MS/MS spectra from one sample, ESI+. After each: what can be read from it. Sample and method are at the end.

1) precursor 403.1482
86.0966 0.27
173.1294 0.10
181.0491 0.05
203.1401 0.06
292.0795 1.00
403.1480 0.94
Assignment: Fragments with one fitting formula: 86.0966 C5H12N+. Often a marker: 86.0966 (leucine or isoleucine immonium); isomers are possible. Formula candidates: C18H24N2NaO7+ 0.37. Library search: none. Eluted at 128 s.

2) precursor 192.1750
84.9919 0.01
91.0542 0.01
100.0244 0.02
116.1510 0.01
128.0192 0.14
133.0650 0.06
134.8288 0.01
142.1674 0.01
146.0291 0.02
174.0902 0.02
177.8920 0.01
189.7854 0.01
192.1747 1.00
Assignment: Ion formula probably C13H22N+. Another ion of the same compound would help confirm this. Eluted at 169 s.

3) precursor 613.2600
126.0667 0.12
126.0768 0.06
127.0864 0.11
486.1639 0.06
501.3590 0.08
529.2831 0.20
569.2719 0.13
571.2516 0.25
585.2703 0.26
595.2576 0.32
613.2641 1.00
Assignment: Precursor loses CO2 to 569.2719. Fragments with one fitting formula: 127.0864 C6H11N2O+. No confident formula. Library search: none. Eluted at 332 s.

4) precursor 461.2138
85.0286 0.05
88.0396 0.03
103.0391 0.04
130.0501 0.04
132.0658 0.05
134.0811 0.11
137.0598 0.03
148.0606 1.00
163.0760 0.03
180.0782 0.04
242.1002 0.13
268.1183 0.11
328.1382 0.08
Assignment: Formula candidates: C20H33N2O10+ 0.70. Assuming C20H33N2O10+: peaks explained: 328.1382 C15H22NO7+, 268.1183 C13H18NO5+, 148.0606 C5H10NO4+, 134.0811 C5H12NO3+, 132.0658 C5H10NO3+, 130.0501 C5H8NO3+, 85.0286 C4H5O2+. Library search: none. Eluted at 32 s.

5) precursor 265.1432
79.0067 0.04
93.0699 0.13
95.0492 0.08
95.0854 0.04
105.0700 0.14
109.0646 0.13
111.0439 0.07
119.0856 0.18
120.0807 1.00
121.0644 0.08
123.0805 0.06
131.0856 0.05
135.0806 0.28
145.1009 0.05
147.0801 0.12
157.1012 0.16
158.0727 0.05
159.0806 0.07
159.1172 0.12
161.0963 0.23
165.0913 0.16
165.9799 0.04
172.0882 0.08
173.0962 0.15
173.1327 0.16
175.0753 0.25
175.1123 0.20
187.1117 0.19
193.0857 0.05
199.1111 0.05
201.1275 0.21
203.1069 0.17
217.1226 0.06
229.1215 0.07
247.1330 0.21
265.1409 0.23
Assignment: Precursor loses H2O to 247.1330, CH2O2 + H2O to 201.1275, C6H10O4 to 119.0856. Fragments with one fitting formula: 173.1327 C13H17+, 159.1172 C12H15+, 157.1012 C12H13+, 135.0806 C9H11O+, 131.0856 C10H11+, 123.0805 C8H11O+, 120.0807 C8H10N+, 119.0856 C9H11+, 111.0439 C6H7O2+, 109.0646 C7H9O+, 105.0700 C8H9+, 95.0492 C6H7O+, 93.0699 C7H9+. Often a marker: 120.0807 (phenylalanine immonium); isomers are possible. No confident formula. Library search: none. Eluted at 93 s.

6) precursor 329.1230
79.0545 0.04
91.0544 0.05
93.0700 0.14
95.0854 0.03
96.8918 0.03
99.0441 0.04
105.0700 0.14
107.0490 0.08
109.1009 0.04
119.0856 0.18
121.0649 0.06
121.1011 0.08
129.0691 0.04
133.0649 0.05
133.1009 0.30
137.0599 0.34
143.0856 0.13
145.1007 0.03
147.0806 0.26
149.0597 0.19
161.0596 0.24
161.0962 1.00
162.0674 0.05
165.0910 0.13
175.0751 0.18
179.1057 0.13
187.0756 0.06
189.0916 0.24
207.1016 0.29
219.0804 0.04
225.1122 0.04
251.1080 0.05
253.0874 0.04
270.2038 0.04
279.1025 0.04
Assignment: Likely formula C15H20O8 ([M+H]+, ion C15H21O8+). Estimated probability 0.83. Eluted at 182 s.
Peak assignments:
- 79.0545: C6H7+
- 91.0544: C7H7+
- 93.0700: C7H9+
- 105.0700: C8H9+
- 107.0490: C7H7O+
- 119.0856: C9H11+
- 121.0649: C8H9O+
- 121.1011: C9H13+
- 133.0649: C9H9O+
- 133.1009: C10H13+
- 137.0599: C8H9O2+
- 143.0856: C11H11+
- 147.0806: C10H11O+
- 149.0597: C9H9O2+
- 161.0596: C10H9O2+
- 161.0962: C11H13O+
- 165.0910: C10H13O2+
- 175.0751: C11H11O2+
- 187.0756: C12H11O2+
- 189.0916: C12H13O2+
- 207.1016: C12H15O3+
- 225.1122: C12H17O4+

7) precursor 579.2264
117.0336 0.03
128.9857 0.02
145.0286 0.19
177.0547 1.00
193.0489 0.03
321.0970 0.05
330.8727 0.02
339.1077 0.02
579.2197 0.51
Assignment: Formula candidates: C29H39O10S+ 0.53. Top candidate: [M+H]+ of C29H38O10S. Assuming C29H39O10S+: main product ions: 321.0970 C16H17O7+, 177.0547 C10H9O3+, 145.0286 C9H5O2+. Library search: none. Eluted at 177 s.

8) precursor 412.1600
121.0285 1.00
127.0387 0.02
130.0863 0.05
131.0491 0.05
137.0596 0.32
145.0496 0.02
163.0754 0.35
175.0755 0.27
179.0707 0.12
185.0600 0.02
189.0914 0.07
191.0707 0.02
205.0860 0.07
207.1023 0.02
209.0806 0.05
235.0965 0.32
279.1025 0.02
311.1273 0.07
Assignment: Formula candidates: C19H26NO9+ 0.84. Assuming C19H26NO9+: main product ions: 235.0965 C13H15O4+, 209.0806 C11H13O4+, 205.0860 C12H13O3+, 189.0914 C12H13O2+, 179.0707 C10H11O3+, 175.0755 C11H11O2+, 163.0754 C10H11O2+, 137.0596 C8H9O2+, 131.0491 C9H7O+, 121.0285 C7H5O2+. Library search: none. Eluted at 121 s.

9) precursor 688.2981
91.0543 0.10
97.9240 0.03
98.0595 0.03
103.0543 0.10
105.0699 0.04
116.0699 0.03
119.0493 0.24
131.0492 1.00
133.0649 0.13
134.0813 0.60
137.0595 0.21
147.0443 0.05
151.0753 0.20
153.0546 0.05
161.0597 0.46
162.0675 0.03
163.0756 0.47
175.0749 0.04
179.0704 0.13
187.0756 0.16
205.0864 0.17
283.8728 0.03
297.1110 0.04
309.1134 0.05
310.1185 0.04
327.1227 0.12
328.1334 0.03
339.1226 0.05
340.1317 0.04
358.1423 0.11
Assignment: Fragments with one fitting formula: 153.0546 C8H9O3+, 134.0813 C5H12NO3+, 103.0543 C8H7+, 91.0543 C7H7+. Formula candidates: C35H46NO13+ 0.28. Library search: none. Eluted at 132 s.

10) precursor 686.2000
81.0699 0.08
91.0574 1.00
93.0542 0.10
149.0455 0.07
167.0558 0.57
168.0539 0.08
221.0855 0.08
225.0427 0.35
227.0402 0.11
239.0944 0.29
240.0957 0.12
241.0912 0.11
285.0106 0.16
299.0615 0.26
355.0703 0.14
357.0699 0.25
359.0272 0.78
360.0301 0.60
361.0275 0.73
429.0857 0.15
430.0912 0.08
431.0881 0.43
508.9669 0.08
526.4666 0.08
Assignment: Fragments with one fitting formula: 93.0542 C3H9O3+, 81.0699 C6H9+. No confident formula. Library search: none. Eluted at 378 s.

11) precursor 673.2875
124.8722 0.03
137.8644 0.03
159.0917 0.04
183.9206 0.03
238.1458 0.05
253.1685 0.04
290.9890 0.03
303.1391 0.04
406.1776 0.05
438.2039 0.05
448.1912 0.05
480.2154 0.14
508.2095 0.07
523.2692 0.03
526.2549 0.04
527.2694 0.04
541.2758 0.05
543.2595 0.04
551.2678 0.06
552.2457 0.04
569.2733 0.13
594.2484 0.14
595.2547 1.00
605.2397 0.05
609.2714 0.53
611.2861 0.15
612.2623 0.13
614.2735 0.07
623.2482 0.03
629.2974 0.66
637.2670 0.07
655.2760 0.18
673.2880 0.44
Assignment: Likely formula C36H40N4O9 ([M+H]+, ion C36H41N4O9+). Class: Tetrapyrroles and derivatives. Estimated probability 0.78. Eluted at 328 s.
Peak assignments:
- 159.0917: C10H11N2+
- 448.1912: C30H26NO3+
- 526.2549: C28H36N3O7+
- 595.2547: C34H35N4O6+ loss of C2H6O3
- 605.2397: C35H33N4O6+ loss of CH8O3
- 609.2714: C35H37N4O6+ loss of CH2O2 + H2O
- 611.2861: C35H39N4O6+ loss of CH2O3
- 629.2974: C35H41N4O7+ loss of CO2
- 637.2670: C36H37N4O7+ loss of 2 H2O
- 655.2760: C36H39N4O8+ loss of H2O
- 673.2880: C36H41N4O9+ precursor

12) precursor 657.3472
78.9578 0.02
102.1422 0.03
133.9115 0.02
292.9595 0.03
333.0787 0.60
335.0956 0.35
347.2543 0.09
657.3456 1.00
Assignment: Ion formula probably C31H54NaO13+. Class: Prenol lipids. Estimated probability 0.66. Eluted at 176 s.
Peak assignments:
- 333.0787: C11H18NaO10+
- 335.0956: C11H20NaO10+
- 347.2543: C20H36NaO3+
- 657.3456: C31H54NaO13+ precursor

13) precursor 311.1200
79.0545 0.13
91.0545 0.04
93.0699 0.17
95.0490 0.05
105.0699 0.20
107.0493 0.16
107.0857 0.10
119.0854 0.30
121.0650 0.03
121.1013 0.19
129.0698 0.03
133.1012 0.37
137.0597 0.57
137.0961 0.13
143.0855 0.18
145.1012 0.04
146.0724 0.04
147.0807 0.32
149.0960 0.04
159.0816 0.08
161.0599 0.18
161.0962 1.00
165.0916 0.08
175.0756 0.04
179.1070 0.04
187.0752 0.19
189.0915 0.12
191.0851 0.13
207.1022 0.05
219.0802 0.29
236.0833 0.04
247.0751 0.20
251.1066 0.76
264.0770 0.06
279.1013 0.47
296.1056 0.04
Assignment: Fragments with one fitting formula: 143.0855 C11H11+, 133.1012 C10H13+, 121.1013 C9H13+, 119.0854 C9H11+, 107.0857 C8H11+, 107.0493 C7H7O+, 105.0699 C8H9+, 93.0699 C7H9+, 79.0545 C6H7+. Formula candidates: C18H16FN2O2+ 0.37. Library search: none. Eluted at 182 s.

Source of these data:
Organism: Cucumis melo
Instrument: q-exactive
Material: stem
Time: 45 days plant
Treatment: untreated seeds (control)
Dataset: Bacterized plants 2 - control and 3610
